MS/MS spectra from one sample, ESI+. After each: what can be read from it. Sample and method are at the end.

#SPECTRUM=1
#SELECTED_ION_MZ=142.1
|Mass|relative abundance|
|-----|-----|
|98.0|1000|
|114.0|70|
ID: Best ion formula, uncertain: C6H12N3O+. This scan alone may not settle the call. RT = 16.1 min CE 35.

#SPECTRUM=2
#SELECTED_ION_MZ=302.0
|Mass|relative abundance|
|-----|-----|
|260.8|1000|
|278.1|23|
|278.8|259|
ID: Likely inorganic or metal-containing ion. RT = 16.1 min CE 35.

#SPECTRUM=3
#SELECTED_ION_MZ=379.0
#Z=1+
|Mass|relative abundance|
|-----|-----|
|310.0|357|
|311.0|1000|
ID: Likely inorganic or metal-containing ion. This scan alone may not settle the call. RT = 16.3 min CE 35.

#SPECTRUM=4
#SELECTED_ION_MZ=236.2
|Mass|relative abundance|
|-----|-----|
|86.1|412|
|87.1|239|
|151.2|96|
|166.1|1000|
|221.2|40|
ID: Best ion formula, uncertain: C14H22NO2+. The spectrum may be mixed. RT = 16.3 min CE 35.

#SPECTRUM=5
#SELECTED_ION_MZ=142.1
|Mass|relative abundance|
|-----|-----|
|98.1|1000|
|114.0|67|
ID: Composition C6H12N3O+; not identified further. This scan alone may not settle the call. RT = 16.3 min CE 35.

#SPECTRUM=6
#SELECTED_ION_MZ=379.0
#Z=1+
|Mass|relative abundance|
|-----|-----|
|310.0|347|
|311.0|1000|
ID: Likely inorganic or metal-containing ion. This scan alone may not settle the call. RT = 16.4 min CE 35.

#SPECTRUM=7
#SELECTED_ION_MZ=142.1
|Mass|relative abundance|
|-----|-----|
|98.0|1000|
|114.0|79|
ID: Best ion formula, uncertain: C6H12N3O+. This scan alone may not settle the call. RT = 16.4 min CE 35.

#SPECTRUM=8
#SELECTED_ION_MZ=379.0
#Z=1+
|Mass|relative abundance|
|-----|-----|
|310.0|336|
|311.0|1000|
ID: Likely inorganic or metal-containing ion. This scan alone may not settle the call. RT = 16.4 min CE 35.

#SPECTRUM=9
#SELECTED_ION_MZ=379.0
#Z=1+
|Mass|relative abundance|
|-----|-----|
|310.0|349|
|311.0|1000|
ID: Likely inorganic or metal-containing ion. This scan alone may not settle the call. RT = 16.4 min CE 35.

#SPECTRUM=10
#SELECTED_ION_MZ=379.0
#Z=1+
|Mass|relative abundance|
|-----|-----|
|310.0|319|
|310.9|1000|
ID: Likely inorganic or metal-containing ion. This scan alone may not settle the call. RT = 16.5 min CE 35.

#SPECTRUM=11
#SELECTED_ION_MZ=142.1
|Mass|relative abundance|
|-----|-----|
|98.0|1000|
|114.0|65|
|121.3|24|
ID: Best ion formula, uncertain: C6H12N3O+. RT = 16.5 min CE 35.

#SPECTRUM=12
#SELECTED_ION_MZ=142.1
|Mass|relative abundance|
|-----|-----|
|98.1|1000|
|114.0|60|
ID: Best ion formula, uncertain: C6H12N3O+. This scan alone may not settle the call. RT = 16.6 min CE 35.

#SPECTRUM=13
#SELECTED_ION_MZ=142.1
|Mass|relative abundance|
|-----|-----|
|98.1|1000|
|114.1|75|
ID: Best ion formula, uncertain: C6H12N3O+. RT = 16.7 min CE 35.

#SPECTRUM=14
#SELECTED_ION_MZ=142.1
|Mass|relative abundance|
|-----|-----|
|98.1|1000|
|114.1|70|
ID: Composition C6H12N3O+; not identified further. This scan alone may not settle the call. RT = 16.7 min CE 35.

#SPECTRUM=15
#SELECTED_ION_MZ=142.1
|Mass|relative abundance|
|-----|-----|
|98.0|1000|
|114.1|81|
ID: Composition C6H12N3O+; not identified further. This scan alone may not settle the call. RT = 16.7 min CE 35.

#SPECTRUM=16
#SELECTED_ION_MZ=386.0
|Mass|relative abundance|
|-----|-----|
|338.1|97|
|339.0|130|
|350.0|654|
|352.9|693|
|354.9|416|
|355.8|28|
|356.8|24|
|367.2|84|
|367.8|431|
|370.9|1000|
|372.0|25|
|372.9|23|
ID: Likely inorganic or metal-containing ion. RT = 16.7 min CE 35.

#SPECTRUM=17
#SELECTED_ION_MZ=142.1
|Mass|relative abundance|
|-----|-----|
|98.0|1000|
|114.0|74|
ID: Best ion formula, uncertain: C6H12N3O+. RT = 16.8 min CE 35.

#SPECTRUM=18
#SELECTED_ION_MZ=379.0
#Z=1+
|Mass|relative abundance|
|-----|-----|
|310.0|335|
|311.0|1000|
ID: Likely inorganic or metal-containing ion. This scan alone may not settle the call. RT = 16.8 min CE 35.

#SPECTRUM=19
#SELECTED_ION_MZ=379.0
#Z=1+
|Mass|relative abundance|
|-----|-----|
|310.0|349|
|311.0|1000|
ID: Likely inorganic or metal-containing ion. This scan alone may not settle the call. RT = 16.9 min CE 35.

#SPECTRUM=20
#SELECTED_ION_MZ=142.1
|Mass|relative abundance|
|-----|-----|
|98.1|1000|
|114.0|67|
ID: Best ion formula, uncertain: C6H12N3O+. RT = 17.0 min CE 35.

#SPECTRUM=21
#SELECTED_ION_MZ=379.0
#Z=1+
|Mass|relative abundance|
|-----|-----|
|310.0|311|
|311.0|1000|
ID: Likely inorganic or metal-containing ion. This scan alone may not settle the call. RT = 17.1 min CE 35.

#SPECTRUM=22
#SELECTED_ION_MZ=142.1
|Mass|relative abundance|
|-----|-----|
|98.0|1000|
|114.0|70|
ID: Best ion formula, uncertain: C6H12N3O+. The spectrum may be mixed. RT = 17.2 min CE 35.

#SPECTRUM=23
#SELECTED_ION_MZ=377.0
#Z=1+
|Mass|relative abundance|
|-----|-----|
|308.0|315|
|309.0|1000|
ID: Likely inorganic or metal-containing ion. This scan alone may not settle the call. RT = 17.3 min CE 35.

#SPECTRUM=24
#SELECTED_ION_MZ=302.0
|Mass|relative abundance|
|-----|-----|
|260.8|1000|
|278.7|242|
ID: Likely inorganic or metal-containing ion. This scan alone may not settle the call. RT = 17.6 min CE 35.

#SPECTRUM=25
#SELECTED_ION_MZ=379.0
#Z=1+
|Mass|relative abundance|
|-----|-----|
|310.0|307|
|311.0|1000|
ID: Likely inorganic or metal-containing ion. This scan alone may not settle the call. RT = 18.0 min CE 35.

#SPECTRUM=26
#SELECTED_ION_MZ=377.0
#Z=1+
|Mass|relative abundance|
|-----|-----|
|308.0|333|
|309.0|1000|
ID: Likely inorganic or metal-containing ion. RT = 18.8 min CE 35.

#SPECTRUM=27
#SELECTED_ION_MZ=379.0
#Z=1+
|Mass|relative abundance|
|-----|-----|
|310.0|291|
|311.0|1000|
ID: Likely inorganic or metal-containing ion. This scan alone may not settle the call. RT = 20.6 min CE 35.

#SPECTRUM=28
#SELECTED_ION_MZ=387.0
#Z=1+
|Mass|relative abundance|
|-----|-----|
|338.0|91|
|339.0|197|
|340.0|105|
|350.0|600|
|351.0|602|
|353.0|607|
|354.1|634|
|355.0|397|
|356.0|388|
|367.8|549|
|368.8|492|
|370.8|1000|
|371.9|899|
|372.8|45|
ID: Likely inorganic or metal-containing ion. RT = 21.7 min CE 35.

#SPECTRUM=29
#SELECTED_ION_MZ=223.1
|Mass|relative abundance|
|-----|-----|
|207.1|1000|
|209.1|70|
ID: Likely siloxane background ion. This scan alone may not settle the call. RT = 26.2 min CE 35.

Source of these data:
Mass spectrometer: LTQ-FT (Thermo Fisher Scientific)
Sample metadata: a blank or control run
Project: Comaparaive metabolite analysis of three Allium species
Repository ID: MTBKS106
